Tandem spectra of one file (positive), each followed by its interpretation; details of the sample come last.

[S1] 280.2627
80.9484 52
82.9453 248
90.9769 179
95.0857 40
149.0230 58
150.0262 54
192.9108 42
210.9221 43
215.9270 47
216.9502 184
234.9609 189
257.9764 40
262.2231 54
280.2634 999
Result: Composition C18H34NO+; not identified further. This ion alone may not settle the call. The spectrum may be mixed. RT 1411 s. Collision energy 25.

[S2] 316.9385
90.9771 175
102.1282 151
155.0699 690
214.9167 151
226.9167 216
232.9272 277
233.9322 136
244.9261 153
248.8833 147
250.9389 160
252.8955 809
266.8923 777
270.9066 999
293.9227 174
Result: Reads as inorganic or metal-containing ion. RT 1415 s. Collision energy 25.

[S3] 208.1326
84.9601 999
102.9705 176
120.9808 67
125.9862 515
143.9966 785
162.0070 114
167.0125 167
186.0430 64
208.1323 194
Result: Best ion formula, uncertain: C12H18NO2+. This spectrum alone may not be enough to confirm it. Some main peaks are unassigned, so the spectrum may be mixed. The spectrum may be mixed. RT 1438 s. Collision energy 25.

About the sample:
Sample origin: Homo sapiens
Instrument: ABI Sciex 6600 TripleTOF
Genotype: circLARP2 knockout
Strain: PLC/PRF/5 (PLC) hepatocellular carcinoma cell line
Material: Cultured cells
Sample: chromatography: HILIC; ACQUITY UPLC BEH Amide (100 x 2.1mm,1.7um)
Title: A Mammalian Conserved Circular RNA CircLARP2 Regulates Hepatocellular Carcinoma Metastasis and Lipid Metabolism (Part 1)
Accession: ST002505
